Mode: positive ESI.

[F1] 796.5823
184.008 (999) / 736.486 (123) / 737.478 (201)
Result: The ion is C45H83NO8P+. A better scan would help confirm this. Retention 1188 s.

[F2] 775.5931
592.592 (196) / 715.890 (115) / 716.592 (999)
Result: Ion formula probably C42H84N2O8P+. A better scan would help confirm this. Retention 1172 s.

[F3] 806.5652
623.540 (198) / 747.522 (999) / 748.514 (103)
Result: Ion formula probably C44H82NNaO8P+. A better scan would help confirm this. Retention 1189 s.

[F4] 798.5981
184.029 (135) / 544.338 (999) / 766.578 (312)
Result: Ion formula probably C45H85NO8P+. Retention 1168 s.
Peak assignments: 544.338 = C28H51NO7P+; 184.029 = C8H9O3P+•

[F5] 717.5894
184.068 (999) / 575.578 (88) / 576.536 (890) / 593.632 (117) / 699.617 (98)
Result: The ion is C40H82N2O6P+. Class: Sphingolipids. Confidence 0.93. Retention 1172 s.
Peak assignments: 593.632 = C39H81N2O+; 576.536 = C37H70NO3+

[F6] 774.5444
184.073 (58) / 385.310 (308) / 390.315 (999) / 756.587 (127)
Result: Ion formula probably C45H77NO7P+. A better scan would help confirm this. Confidence 0.75. Retention 1196 s.
Peak assignments: 390.315 = C28H40N+; 385.310 = C26H41O2+; 184.073 = C5H15NO4P+

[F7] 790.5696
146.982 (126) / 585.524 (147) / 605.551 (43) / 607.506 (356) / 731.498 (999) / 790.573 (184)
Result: C44H82NNaO7P+; most likely C44H82NO7P as [M+Na]+. No structure assigned. Class: Glycerophospholipids. Confidence 0.77. Retention 1206 s.
Peak assignments: 790.573 = precursor; 731.498 = C41H73NaO7P+ (loss of C3H9N); 605.551 = C39H73O4+; 585.524 = C39H69O3+; 146.982 = C2H5NaO4P+

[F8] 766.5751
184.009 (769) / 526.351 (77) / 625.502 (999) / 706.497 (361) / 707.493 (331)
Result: Ion formula probably C44H81NO7P+. A better scan would help confirm this. Retention 1201 s.

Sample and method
Source: Homo sapiens
Mass spectrometer: LTQ Velos ETD
Clinical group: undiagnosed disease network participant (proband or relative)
Material: blood plasma
Method: LC-MS/MS lipidomics positive mode
Study: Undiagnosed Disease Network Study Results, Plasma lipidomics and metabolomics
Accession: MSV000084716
